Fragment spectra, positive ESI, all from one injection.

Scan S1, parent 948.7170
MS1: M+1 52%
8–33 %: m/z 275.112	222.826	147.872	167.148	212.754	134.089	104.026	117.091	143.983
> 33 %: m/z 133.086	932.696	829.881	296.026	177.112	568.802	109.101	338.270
Tentative composition C48H102NO16+. This scan alone may not settle the call. tR 4.4 min. CE 35.

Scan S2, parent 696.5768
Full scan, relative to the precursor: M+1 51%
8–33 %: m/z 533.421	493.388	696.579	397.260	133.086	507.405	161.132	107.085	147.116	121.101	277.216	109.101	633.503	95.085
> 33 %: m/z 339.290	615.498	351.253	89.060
C41H78NO7+; most likely C41H74O7 as [M+NH4]+. No structure assigned. (p = 0.79). tR 4.3 min. CE 35.
Annotated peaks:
  95.085 = C7H11+
  107.085 = C8H11+
  109.101 = C8H13+
  147.116 = C11H15+
  161.132 = C12H17+
  277.216 = C18H29O2+
  339.290 = C21H39O3+
  351.253 = C21H35O4+
  493.388 = C30H53O5+
  507.405 = C31H55O5+
  615.498 = C39H67O5+
  696.579 = C41H78NO7+ precursor

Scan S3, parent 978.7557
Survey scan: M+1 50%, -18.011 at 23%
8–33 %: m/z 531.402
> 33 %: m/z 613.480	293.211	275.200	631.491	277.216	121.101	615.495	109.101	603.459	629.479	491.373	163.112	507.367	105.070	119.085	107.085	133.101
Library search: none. No confident formula. By mass alone: 163.112 C11H15O+, 119.085 C9H11+, 109.101 C8H13+, 107.085 C8H11+, 105.070 C8H9+. tR 4.4 min. CE 35.

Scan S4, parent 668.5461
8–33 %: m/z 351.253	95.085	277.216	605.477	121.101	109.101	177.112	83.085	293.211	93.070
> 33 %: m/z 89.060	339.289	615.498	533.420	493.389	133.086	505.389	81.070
C39H74NO7+; most likely C39H70O7 as [M+NH4]+. No structure assigned. This scan alone may not settle the call. (p = 0.80) The spectrum may be mixed. tR 4.3 min. CE 35.
Annotated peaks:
  81.070 = C6H9+
  83.085 = C6H11+
  93.070 = C7H9+
  95.085 = C7H11+
  109.101 = C8H13+
  277.216 = C18H29O2+
  293.211 = C18H29O3+
  339.289 = C21H39O3+
  351.253 = C21H35O4+
  493.389 = C30H53O5+
  605.477 = C37H65O6+
  615.498 = C39H67O5+

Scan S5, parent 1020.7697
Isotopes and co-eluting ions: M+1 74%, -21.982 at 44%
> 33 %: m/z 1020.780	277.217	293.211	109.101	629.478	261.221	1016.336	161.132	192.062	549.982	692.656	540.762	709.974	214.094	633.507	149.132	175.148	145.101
Tentative composition C59H106NO12+. (p = 0.59). tR 4.3 min. CE 35.
Annotated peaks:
  109.101 = C8H13+
  145.101 = C11H13+
  149.132 = C11H17+
  161.132 = C12H17+
  175.148 = C13H19+
  261.221 = C18H29O+
  277.217 = C18H29O2+
  293.211 = C18H29O3+
  629.478 = C39H65O6+
  633.507 = C39H69O6+
  692.656 = C44H86NO4+
  1020.780 = C59H106NO12+ precursor

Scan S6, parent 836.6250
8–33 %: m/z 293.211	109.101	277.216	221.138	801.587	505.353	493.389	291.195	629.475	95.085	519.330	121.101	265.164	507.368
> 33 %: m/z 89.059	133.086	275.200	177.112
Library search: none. No confident formula. By mass alone: 109.101 C8H13+, 95.085 C7H11+, 89.059 C4H9O2+. Commonly read as 89.059 (polyethylene glycol unit), though other structures fit. The spectrum may be mixed. tR 4.3 min. CE 35.

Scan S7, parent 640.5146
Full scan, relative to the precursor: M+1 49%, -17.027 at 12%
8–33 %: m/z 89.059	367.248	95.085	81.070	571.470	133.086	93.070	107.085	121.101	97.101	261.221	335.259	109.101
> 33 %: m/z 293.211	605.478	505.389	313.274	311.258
C37H70NO7+; most likely C37H66O7 as [M+NH4]+. No structure assigned. (p = 0.88). tR 4.4 min. CE 35.
Annotated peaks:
  81.070 = C6H9+
  93.070 = C7H9+
  95.085 = C7H11+
  97.101 = C7H13+
  107.085 = C8H11+
  109.101 = C8H13+
  261.221 = C18H29O+
  293.211 = C18H29O3+
  311.258 = C19H35O3+
  313.274 = C19H37O3+
  335.259 = C21H35O3+
  367.248 = C21H35O5+
  605.478 = C37H65O6+

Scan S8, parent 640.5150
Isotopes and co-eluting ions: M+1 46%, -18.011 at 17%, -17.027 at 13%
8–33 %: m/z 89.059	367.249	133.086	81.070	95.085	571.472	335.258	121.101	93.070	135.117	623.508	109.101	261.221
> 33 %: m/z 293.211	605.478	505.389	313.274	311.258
C37H70NO7+; most likely C37H66O7 as [M+NH4]+. No structure assigned. (p = 0.88). tR 4.3 min. CE 35.
Annotated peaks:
  81.070 = C6H9+
  93.070 = C7H9+
  95.085 = C7H11+
  109.101 = C8H13+
  261.221 = C18H29O+
  293.211 = C18H29O3+
  311.258 = C19H35O3+
  313.274 = C19H37O3+
  335.258 = C21H35O3+
  367.249 = C21H35O5+
  605.478 = C37H65O6+
  623.508 = C37H69NO6+•

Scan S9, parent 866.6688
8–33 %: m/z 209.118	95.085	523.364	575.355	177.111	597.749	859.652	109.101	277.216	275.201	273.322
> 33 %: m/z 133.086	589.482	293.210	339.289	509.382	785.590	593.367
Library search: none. No confident formula. By mass alone: 109.101 C8H13+, 95.085 C7H11+. The spectrum may be mixed. tR 4.4 min. CE 35.

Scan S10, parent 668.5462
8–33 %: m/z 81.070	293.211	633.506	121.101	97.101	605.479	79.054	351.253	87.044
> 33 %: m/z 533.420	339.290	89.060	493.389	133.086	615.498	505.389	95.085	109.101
C39H74NO7+; most likely C39H70O7 as [M+NH4]+. No structure assigned. This scan alone may not settle the call. (p = 0.80) The spectrum may be mixed. tR 4.4 min. CE 35.
Annotated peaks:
  79.054 = C6H7+
  81.070 = C6H9+
  87.044 = C4H7O2+
  95.085 = C7H11+
  97.101 = C7H13+
  109.101 = C8H13+
  293.211 = C18H29O3+
  339.290 = C21H39O3+
  351.253 = C21H35O4+
  493.389 = C30H53O5+
  605.479 = C37H65O6+
  615.498 = C39H67O5+
  633.506 = C39H69O6+

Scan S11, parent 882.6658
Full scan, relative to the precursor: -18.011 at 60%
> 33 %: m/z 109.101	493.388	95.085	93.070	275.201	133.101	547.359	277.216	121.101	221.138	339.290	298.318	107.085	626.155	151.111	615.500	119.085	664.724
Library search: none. No confident formula. By mass alone: 119.085 C9H11+, 109.101 C8H13+, 107.085 C8H11+, 95.085 C7H11+, 93.070 C7H9+. tR 4.4 min. CE 35.

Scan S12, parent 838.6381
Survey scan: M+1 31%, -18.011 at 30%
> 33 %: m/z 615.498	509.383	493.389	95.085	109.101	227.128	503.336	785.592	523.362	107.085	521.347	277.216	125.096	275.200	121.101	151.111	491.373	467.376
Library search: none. No confident formula. By mass alone: 125.096 C8H13O+, 109.101 C8H13+, 107.085 C8H11+, 95.085 C7H11+. tR 4.4 min. CE 35.

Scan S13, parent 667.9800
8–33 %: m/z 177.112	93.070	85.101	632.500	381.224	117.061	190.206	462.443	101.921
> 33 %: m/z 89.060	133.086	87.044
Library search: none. No confident formula. By mass alone: 93.070 C7H9+, 89.060 C4H9O2+, 87.044 C4H7O2+, 85.101 C6H13+. Commonly read as 89.060 (polyethylene glycol unit), though other structures fit. The spectrum may be mixed. tR 4.4 min. CE 35.

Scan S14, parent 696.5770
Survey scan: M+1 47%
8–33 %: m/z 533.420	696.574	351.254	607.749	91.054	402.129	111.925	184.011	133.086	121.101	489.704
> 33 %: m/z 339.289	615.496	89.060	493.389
C41H78NO7+; most likely C41H74O7 as [M+NH4]+. No structure assigned. This scan alone may not settle the call. (p = 0.76). tR 4.4 min. CE 35.
Annotated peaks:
  91.054 = C7H7+
  339.289 = C21H39O3+
  351.254 = C21H35O4+
  493.389 = C30H53O5+
  615.496 = C39H67O5+
  696.574 = C41H78NO7+ precursor

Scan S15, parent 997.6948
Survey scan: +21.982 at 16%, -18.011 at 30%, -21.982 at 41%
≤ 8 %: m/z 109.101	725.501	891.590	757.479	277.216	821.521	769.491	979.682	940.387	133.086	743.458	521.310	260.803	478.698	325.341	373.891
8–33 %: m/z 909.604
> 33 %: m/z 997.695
Tentative composition C57H98NaO12+. This ion alone may not settle the call. tR 4.3 min. CE 35.

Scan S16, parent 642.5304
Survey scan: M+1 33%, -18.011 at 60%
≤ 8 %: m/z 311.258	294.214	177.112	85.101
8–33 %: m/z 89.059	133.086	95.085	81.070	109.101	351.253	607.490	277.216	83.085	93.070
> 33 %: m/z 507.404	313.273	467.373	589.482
Tentative composition C37H72NO7+. (p = 0.77). tR 4.3 min. CE 35.
Annotated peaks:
  81.070 = C6H9+
  83.085 = C6H11+
  85.101 = C6H13+
  93.070 = C7H9+
  95.085 = C7H11+
  109.101 = C8H13+
  277.216 = C18H29O2+
  311.258 = C19H35O3+
  313.273 = C19H37O3+
  351.253 = C21H35O4+
  467.373 = C28H51O5+
  589.482 = C37H65O5+
  607.490 = C37H67O6+

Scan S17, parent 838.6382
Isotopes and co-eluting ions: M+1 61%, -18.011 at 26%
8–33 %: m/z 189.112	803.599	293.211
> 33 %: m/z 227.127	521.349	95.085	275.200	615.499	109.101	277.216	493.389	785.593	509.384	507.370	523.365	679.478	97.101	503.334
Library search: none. No confident formula. Neutral losses: H2O + NH3 to 803.599. By mass alone: 109.101 C8H13+, 97.101 C7H13+, 95.085 C7H11+. tR 4.3 min. CE 35.

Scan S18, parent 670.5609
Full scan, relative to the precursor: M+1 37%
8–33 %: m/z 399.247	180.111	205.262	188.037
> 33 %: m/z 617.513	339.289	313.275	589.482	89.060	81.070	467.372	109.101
Tentative composition C39H76NO7+. (p = 0.76). tR 4.3 min. CE 35.
Annotated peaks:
  81.070 = C6H9+
  109.101 = C8H13+
  313.275 = C19H37O3+
  339.289 = C21H39O3+
  467.372 = C28H51O5+
  589.482 = C37H65O5+
  617.513 = C39H69O5+

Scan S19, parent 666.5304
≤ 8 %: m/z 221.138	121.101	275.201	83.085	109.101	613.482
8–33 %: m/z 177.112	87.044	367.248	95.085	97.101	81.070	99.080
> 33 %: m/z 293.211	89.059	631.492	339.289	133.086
C39H72NO7+; most likely C39H68O7 as [M+NH4]+. No structure assigned. This scan alone may not settle the call. (p = 0.77) The spectrum may be mixed. tR 4.3 min. CE 35.
Annotated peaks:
  81.070 = C6H9+
  83.085 = C6H11+
  87.044 = C4H7O2+
  95.085 = C7H11+
  97.101 = C7H13+
  99.080 = C6H11O+
  109.101 = C8H13+
  275.201 = C18H27O2+
  293.211 = C18H29O3+
  339.289 = C21H39O3+
  367.248 = C21H35O5+
  613.482 = C39H65O5+
  631.492 = C39H67O6+

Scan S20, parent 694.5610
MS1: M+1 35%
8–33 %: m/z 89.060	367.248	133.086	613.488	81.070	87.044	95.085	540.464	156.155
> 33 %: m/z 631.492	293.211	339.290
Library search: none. No confident formula. By mass alone: 95.085 C7H11+, 89.060 C4H9O2+, 87.044 C4H7O2+, 81.070 C6H9+. Commonly read as 89.060 (polyethylene glycol unit), though other structures fit. tR 4.4 min. CE 35.

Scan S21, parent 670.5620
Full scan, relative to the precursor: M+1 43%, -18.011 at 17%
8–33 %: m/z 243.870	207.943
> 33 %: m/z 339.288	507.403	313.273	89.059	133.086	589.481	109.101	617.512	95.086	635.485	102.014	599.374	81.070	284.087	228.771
Tentative composition C39H76NO7+. (p = 0.66). tR 4.4 min. CE 35.
Annotated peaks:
  81.070 = C6H9+
  95.086 = C7H11+
  109.101 = C8H13+
  313.273 = C19H37O3+
  339.288 = C21H39O3+
  589.481 = C37H65O5+
  617.512 = C39H69O5+

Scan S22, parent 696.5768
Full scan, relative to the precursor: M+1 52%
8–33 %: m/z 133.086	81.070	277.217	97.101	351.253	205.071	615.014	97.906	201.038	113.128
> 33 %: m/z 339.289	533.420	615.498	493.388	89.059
C41H78NO7+; most likely C41H74O7 as [M+NH4]+. No structure assigned. This scan alone may not settle the call. (p = 0.76). tR 4.4 min. CE 35.
Annotated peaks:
  81.070 = C6H9+
  97.101 = C7H13+
  201.038 = C8H9O6+
  205.071 = C8H13O6+
  277.217 = C18H29O2+
  339.289 = C21H39O3+
  351.253 = C21H35O4+
  493.388 = C30H53O5+
  615.498 = C39H67O5+

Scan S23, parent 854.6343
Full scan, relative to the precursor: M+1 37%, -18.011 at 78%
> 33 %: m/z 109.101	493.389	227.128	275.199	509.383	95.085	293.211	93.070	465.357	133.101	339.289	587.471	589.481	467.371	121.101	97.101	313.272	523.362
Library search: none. No confident formula. By mass alone: 109.101 C8H13+, 97.101 C7H13+, 95.085 C7H11+, 93.070 C7H9+. tR 4.3 min. CE 35.

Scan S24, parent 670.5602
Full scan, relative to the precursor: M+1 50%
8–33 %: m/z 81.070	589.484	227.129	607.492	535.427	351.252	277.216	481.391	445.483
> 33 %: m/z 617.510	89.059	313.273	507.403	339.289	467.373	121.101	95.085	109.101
Tentative composition C39H76NO7+. tR 4.4 min. CE 35.
Annotated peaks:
  81.070 = C6H9+
  95.085 = C7H11+
  109.101 = C8H13+
  277.216 = C18H29O2+
  313.273 = C19H37O3+
  339.289 = C21H39O3+
  351.252 = C21H35O4+
  467.373 = C28H51O5+
  589.484 = C37H65O5+
  607.492 = C37H67O6+
  617.510 = C39H69O5+

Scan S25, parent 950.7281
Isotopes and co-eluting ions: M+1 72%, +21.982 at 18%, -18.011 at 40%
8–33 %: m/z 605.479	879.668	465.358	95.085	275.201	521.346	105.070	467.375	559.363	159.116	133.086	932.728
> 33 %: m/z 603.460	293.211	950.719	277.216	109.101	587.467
Tentative composition C48H102NO16+. The selected precursor is its M+2 isotope peak. (p = 0.79). tR 4.3 min. CE 35.

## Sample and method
Organism or sample type: Homo sapiens
Mass spectrometer: Obitrap ID-X Tribrid
Clinical group: deceased body donor
Material: tibial bone
Time: 872 days post-mortem
Method: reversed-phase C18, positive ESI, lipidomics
Decomposition stage: Skeletonised
Study: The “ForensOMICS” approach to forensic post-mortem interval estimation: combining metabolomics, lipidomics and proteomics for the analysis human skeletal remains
